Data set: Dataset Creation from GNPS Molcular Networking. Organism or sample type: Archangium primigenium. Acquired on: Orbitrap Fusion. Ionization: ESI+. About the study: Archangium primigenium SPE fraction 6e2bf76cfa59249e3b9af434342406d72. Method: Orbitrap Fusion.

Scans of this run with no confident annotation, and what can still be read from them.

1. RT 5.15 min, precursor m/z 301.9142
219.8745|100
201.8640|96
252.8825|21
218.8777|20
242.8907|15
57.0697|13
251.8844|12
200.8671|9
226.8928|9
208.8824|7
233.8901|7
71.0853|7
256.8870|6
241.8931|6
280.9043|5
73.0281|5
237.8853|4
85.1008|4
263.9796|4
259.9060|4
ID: Reads as inorganic or metal-containing ion.

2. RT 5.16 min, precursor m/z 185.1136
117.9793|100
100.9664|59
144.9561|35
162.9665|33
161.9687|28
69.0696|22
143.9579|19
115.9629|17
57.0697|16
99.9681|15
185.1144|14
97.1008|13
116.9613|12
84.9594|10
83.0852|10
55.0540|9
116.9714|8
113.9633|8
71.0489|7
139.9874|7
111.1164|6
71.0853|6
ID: Fragments with one fitting formula: 71.0853 C5H11+, 57.0697 C4H9+.

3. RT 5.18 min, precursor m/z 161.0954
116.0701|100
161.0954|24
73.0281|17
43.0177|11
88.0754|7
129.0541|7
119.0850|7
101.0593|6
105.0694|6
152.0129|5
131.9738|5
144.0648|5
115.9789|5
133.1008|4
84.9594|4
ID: The ion is C11H13O+. This ion alone may not settle the call. Some main peaks are unassigned, so the spectrum may be mixed.

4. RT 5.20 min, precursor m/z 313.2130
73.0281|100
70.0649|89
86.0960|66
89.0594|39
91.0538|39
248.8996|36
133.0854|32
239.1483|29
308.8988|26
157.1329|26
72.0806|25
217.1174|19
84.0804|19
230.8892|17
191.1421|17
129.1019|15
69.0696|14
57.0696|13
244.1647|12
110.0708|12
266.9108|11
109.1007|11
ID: Fragments with one fitting formula: 157.1329 C8H17N2O+, 133.0854 C6H13O3+, 129.1019 C6H13N2O+, 110.0708 C5H8N3+, 109.1007 C8H13+, 91.0538 C7H7+, 89.0594 C4H9O2+, 86.0960 C5H12N+, 84.0804 C5H10N+, 73.0281 C3H5O2+, 72.0806 C4H10N+, 70.0649 C4H8N+, 69.0696 C5H9+, 57.0696 C4H9+. Commonly read as 133.0854 (polyethylene glycol unit), 91.0538 (benzyl or tropylium), 89.0594 (polyethylene glycol unit), though other structures fit.

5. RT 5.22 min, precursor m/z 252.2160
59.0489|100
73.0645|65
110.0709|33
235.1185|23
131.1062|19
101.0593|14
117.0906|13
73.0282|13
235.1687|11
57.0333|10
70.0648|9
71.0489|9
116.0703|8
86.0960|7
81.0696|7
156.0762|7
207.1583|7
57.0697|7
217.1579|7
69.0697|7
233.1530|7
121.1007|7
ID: Likely formula C12H26O4 ([M+NH4]+, ion C12H30NO4+). This scan alone may not settle the call.
Peak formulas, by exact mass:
  57.0333: C3H5O+
  57.0697: C4H9+
  59.0489: C3H7O+
  69.0697: C5H9+
  71.0489: C4H7O+
  73.0282: C3H5O2+
  73.0645: C4H9O+
  81.0696: C6H9+
  101.0593: C5H9O2+
  117.0906: C6H13O2+
  121.1007: C9H13+
  131.1062: C7H15O2+
  207.1583: C10H23O4+ (loss of C2H7N)

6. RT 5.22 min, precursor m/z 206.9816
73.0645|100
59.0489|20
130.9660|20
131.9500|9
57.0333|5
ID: No annotation.

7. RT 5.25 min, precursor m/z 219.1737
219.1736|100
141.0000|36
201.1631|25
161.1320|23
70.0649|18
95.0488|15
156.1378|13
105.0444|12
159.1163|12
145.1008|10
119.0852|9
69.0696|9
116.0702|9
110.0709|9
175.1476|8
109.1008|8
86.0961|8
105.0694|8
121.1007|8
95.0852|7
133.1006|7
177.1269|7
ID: Precursor loses H2O to 201.1631, C3H6 to 177.1269. Fragments with one fitting formula: 161.1320 C12H17+, 159.1163 C12H15+, 145.1008 C11H13+, 133.1006 C10H13+, 121.1007 C9H13+, 119.0852 C9H11+, 109.1008 C8H13+, 105.0694 C8H9+, 95.0852 C7H11+, 95.0488 C6H7O+, 69.0696 C5H9+.

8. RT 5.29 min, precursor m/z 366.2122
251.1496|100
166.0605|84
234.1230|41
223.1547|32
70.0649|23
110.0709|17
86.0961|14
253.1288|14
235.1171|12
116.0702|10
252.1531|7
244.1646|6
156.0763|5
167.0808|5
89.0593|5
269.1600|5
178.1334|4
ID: [M+H]+ of C17H27N5O4; a weak lead is CC(C)CC(N)C(=O)NC(Cc1cnc[nH]1)C(=O)N1CCCC1C(=O)O or something close to it.
Peak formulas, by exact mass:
  70.0649: C4H8N+
  86.0961: C5H12N+
  110.0709: C5H8N3+
  116.0702: C5H10NO2+
  156.0763: C6H10N3O2+
  166.0605: C7H8N3O2+
  167.0808: C8H11N2O2+
  178.1334: C10H16N3+
  223.1547: C11H19N4O+
  234.1230: C12H16N3O2+
  244.1646: C11H22N3O3+
  251.1496: C12H19N4O2+
  253.1288: C11H17N4O3+
  269.1600: C12H21N4O3+ (loss of C5H7NO)
Ranked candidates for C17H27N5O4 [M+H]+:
  0.22 CC(C)CC(N)C(=O)NC(Cc1cnc[nH]1)C(=O)N1CCCC1C(=O)O
  0.17 CCC(C)C(N)C(=O)NC(Cc1cnc[nH]1)C(=O)N1CCCC1C(=O)O
  0.61 something else

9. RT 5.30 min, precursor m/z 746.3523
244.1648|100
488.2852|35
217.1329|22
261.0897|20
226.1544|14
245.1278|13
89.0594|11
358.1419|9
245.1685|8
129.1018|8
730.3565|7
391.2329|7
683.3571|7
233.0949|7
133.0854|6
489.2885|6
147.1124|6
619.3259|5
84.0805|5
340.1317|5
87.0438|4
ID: Formula candidates: C30H56N3O18+ (96% of fragment height). Fragments with one fitting formula: 147.1124 C6H15N2O2+, 133.0854 C6H13O3+, 129.1018 C6H13N2O+, 89.0594 C4H9O2+.

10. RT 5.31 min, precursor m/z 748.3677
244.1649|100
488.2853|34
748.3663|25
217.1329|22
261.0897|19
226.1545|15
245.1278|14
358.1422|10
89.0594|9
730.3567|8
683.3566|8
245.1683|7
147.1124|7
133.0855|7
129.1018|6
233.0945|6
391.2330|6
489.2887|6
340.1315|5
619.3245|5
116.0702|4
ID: Likely CSCCC(NC(=O)C(N)CCC(=O)O)C(=O)N1CCCC1C(=O)NC(Cc1ccccc1)C(=O)N1CCCC1C(=O)NC(CCCCN)C(=O)O or a close isomer (C35H53N7O9S, [M+H]+).
Peak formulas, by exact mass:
  116.0702: C5H10NO2+
  129.1018: C6H13N2O+
  147.1124: C6H15N2O2+
  217.1329: C13H17N2O+
  226.1545: C11H20N3O2+
  244.1649: C11H22N3O3+
  245.1278: C14H17N2O2+
  391.2330: C20H31N4O4+
  619.3245: C30H47N6O6S+
  730.3567: C35H52N7O8S+ (loss of H2O)
  748.3663: precursor
Ranked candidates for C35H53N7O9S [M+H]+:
  0.74 CSCCC(NC(=O)C(N)CCC(=O)O)C(=O)N1CCCC1C(=O)NC(Cc1ccccc1)C(=O)N1CCCC1C(=O)NC(CCCCN)C(=O)O
  0.26 something else

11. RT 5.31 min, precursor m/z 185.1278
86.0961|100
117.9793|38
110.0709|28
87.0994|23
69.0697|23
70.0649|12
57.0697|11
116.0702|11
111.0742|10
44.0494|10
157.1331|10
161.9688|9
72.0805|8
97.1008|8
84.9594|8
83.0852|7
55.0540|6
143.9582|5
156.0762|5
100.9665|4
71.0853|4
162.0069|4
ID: Tentative composition C9H17N2O2+.
Peak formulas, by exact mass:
  44.0494: C2H6N+
  55.0540: C4H7+
  57.0697: C4H9+
  69.0697: C5H9+
  70.0649: C4H8N+
  71.0853: C5H11+
  72.0805: C4H10N+
  83.0852: C6H11+
  86.0961: C5H12N+ (loss of C4H5NO2)
  97.1008: C7H13+ (loss of C2H4N2O2)
  116.0702: C5H10NO2+ (loss of C4H7N)
  157.1331: C8H17N2O+ (loss of CO)
Ranked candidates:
  0.21 Leu-ala, CC(C)CC(N)C(=O)NC(C)C(=O)O as [M+H-H2O]+
  0.05 3-methyl-6-(2-methylpropyl)piperazine-2,5-dione, CC(C)CC1NC(=O)C(C)NC1=O as [M+H]+
  0.03 3-[(2S)-Butan-2-yl]-6-methylpiperazine-2,5-dione, CCC(C)C1NC(=O)C(C)NC1=O as [M+H]+
  0.71 something else

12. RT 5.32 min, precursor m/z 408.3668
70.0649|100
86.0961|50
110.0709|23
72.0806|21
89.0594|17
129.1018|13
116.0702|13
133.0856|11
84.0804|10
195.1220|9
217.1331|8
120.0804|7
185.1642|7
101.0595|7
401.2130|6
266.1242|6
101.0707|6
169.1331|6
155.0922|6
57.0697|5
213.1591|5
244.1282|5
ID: The ion is C22H50NO5+. This scan alone may not settle the call.
Peak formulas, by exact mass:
  57.0697: C4H9+
  101.0595: C5H9O2+
  195.1220: C8H19O5+

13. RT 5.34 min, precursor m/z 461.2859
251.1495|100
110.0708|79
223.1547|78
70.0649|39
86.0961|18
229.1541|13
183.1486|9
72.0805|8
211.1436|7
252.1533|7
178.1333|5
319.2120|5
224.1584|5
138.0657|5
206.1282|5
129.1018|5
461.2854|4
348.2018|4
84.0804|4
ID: Fragments with one fitting formula: 110.0708 C5H8N3+, 86.0961 C5H12N+, 72.0805 C4H10N+, 70.0649 C4H8N+. Commonly read as 110.0708 (histidine immonium), 86.0961 (leucine or isoleucine immonium), 70.0649 (proline immonium), though other structures fit.

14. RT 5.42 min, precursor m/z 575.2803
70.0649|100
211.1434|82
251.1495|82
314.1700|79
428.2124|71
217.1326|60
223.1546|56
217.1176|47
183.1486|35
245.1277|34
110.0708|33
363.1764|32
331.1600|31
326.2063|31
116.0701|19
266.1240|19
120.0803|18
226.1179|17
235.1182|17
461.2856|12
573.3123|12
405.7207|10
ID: [M+H]+ of C27H38N6O8; a weak lead is NC(=O)CCC(NC(=O)C1CCCN1C(=O)C1CCCN1C(=O)C(N)Cc1ccccc1)C(=O)NC(CO)C(=O)O or something close to it. Likely class: Polypeptides.
Peak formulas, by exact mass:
  70.0649: C4H8N+
  110.0708: C5H8N3+
  116.0701: C5H10NO2+
  120.0803: C8H10N+
  183.1486: C10H19N2O+
  211.1434: C11H19N2O2+
  217.1176: C9H17N2O4+
  217.1326: C13H17N2O+
  223.1546: C11H19N4O+
  226.1179: C10H16N3O3+
  235.1182: C11H15N4O2+
  245.1277: C14H17N2O2+
  251.1495: C12H19N4O2+
  266.1240: C11H16N5O3+
  314.1700: C14H24N3O5+
  326.2063: C16H28N3O4+
  331.1600: C13H23N4O6+
  363.1764: C16H23N6O4+
  428.2124: C18H30N5O7+
  461.2856: C23H37N6O4+
Ranked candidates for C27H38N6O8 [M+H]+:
  0.10 NC(=O)CCC(NC(=O)C1CCCN1C(=O)C1CCCN1C(=O)C(N)Cc1ccccc1)C(=O)NC(CO)C(=O)O
  0.90 something else

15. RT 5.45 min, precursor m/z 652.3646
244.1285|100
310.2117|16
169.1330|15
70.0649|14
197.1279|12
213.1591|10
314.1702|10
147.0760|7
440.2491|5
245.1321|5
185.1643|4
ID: Likely formula C30H49N7O9 ([M+H]+, ion C30H50N7O9+).
Peak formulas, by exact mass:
  70.0649: C4H8N+
  147.0760: C5H11N2O3+
  169.1330: C9H17N2O+
  185.1643: C10H21N2O+
  197.1279: C10H17N2O2+
  213.1591: C11H21N2O2+
  244.1285: C10H18N3O4+
  310.2117: C16H28N3O3+
  314.1702: C14H24N3O5+
  440.2491: C20H34N5O6+

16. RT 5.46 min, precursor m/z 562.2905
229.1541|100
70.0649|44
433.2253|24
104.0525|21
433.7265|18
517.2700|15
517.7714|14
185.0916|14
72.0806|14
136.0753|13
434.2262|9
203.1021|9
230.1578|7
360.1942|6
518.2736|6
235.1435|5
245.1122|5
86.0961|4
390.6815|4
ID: Tentative composition C24H44N5O8S+. This spectrum alone may not be enough to confirm it.
Peak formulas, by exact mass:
  70.0649: C4H8N+
  72.0806: C4H10N+
  86.0961: C5H12N+
  104.0525: C4H10NS+
  136.0753: C8H10NO+
  185.0916: C8H13N2O3+
  203.1021: C8H15N2O4+
  229.1541: C11H21N2O3+
  235.1435: C13H19N2O2+
  245.1122: C10H17N2O5+
  360.1942: C16H30N3O4S+
  433.2253: C22H33N4O3S+

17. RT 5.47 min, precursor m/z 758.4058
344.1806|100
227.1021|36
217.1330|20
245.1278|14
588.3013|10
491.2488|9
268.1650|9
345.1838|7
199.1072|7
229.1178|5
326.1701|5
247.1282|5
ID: Likely formula C37H55N7O10 ([M+H]+, ion C37H56N7O10+).
Peak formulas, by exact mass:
  199.1072: C9H15N2O3+
  217.1330: C13H17N2O+
  227.1021: C10H15N2O4+
  229.1178: C10H17N2O4+
  245.1278: C14H17N2O2+
  247.1282: C10H19N2O5+
  268.1650: C13H22N3O3+
  326.1701: C15H24N3O5+
  344.1806: C15H26N3O6+
  491.2488: C24H35N4O7+
  588.3013: C29H42N5O8+
Ranked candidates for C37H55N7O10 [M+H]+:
  0.22 CC(NC(=O)C(N)C(C)C)C(=O)N1CCCC1C(=O)NC(Cc1ccccc1)C(=O)N1CCCC1C(=O)NC(CCC(=O)O)C(=O)NC(C(=O)O)C(C)C (in silico)
  0.78 something else

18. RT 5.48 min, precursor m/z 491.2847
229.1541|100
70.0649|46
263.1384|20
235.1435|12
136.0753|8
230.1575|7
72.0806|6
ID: Likely formula C25H38N4O6 ([M+H]+, ion C25H39N4O6+).
Peak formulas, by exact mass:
  70.0649: C4H8N+
  72.0806: C4H10N+
  136.0753: C8H10NO+
  229.1541: C11H21N2O3+
  235.1435: C13H19N2O2+
  263.1384: C14H19N2O3+
Ranked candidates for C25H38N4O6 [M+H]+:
  0.18 tyrosyl-l-valyl-l-prolyl-l-leucine, CC(C)CC(NC(=O)C1CCCN1C(=O)C(NC(=O)C(N)Cc1ccc(O)cc1)C(C)C)C(=O)O
  0.03 CCC(C)C(NC(=O)C1CCCN1C(=O)C(NC(=O)C(N)Cc1ccc(O)cc1)C(C)C)C(=O)O (in silico)
  0.79 something else

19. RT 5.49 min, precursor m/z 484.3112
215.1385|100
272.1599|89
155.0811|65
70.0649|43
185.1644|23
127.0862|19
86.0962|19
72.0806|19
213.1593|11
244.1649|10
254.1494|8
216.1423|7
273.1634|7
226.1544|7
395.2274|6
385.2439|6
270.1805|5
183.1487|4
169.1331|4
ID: [M+H]+ of C23H41N5O6; a weak lead is CC(C)CC(NC(=O)C(N)C(C)C)C(=O)NCC(=O)N1CCCC1C(=O)NC(C(=O)O)C(C)C or something close to it.
Peak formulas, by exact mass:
  70.0649: C4H8N+
  72.0806: C4H10N+
  86.0962: C5H12N+
  127.0862: C6H11N2O+
  155.0811: C7H11N2O2+
  169.1331: C9H17N2O+
  183.1487: C10H19N2O+
  185.1644: C10H21N2O+
  213.1593: C11H21N2O2+
  215.1385: C10H19N2O3+
  226.1544: C11H20N3O2+
  244.1649: C11H22N3O3+
  254.1494: C12H20N3O3+
  270.1805: C13H24N3O3+
  272.1599: C12H22N3O4+
  385.2439: C18H33N4O5+ (loss of C5H9NO)
  395.2274: C19H31N4O5+ (loss of C4H11NO)
Ranked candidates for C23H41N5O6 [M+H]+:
  0.28 CC(C)CC(NC(=O)C(N)C(C)C)C(=O)NCC(=O)N1CCCC1C(=O)NC(C(=O)O)C(C)C
  0.04 CCC(C)C(NC(=O)C(N)C(C)C)C(=O)NCC(=O)N1CCCC1C(=O)NC(C(=O)O)C(C)C (in silico)
  0.04 CCC(C)C(N)C(=O)NC(C(=O)NCC(=O)N1CCCC1C(=O)NC(C(=O)O)C(C)C)C(C)C (in silico)
  0.64 something else

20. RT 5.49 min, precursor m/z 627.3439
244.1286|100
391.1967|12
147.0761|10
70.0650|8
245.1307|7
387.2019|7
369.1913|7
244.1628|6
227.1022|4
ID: Fragments with one fitting formula: 147.0761 C5H11N2O3+, 70.0650 C4H8N+.

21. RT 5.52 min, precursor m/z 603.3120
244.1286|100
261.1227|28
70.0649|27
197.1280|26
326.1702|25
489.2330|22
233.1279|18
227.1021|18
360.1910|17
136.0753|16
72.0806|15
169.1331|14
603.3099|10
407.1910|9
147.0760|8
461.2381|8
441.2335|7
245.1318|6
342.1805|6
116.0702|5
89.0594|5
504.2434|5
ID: Likely CC(C)C(N)C(=O)N1CCCC1C(=O)NC(Cc1ccc(O)cc1)C(=O)N1CCCC1C(=O)NC(CCC(N)=O)C(=O)O or a close isomer (C29H42N6O8, [M+H]+).
Peak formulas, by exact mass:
  70.0649: C4H8N+
  72.0806: C4H10N+
  116.0702: C5H10NO2+
  136.0753: C8H10NO+
  147.0760: C5H11N2O3+
  169.1331: C9H17N2O+
  197.1280: C10H17N2O2+
  227.1021: C10H15N2O4+
  233.1279: C13H17N2O2+
  244.1286: C10H18N3O4+
  261.1227: C14H17N2O3+
  326.1702: C15H24N3O5+
  342.1805: C19H24N3O3+
  360.1910: C19H26N3O4+
  407.1910: C19H27N4O6+
  441.2335: C20H33N4O7+
  461.2381: C23H33N4O6+
  489.2330: C24H33N4O7+
  504.2434: C24H34N5O7+ (loss of C5H9NO)
  603.3099: precursor
Ranked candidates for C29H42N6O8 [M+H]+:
  0.76 CC(C)C(N)C(=O)N1CCCC1C(=O)NC(Cc1ccc(O)cc1)C(=O)N1CCCC1C(=O)NC(CCC(N)=O)C(=O)O
  0.24 something else

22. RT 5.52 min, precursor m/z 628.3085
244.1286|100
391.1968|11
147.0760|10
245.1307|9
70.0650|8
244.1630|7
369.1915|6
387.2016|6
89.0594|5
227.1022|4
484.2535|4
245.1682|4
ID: Fragments with one fitting formula: 147.0760 C5H11N2O3+, 89.0594 C4H9O2+, 70.0650 C4H8N+.
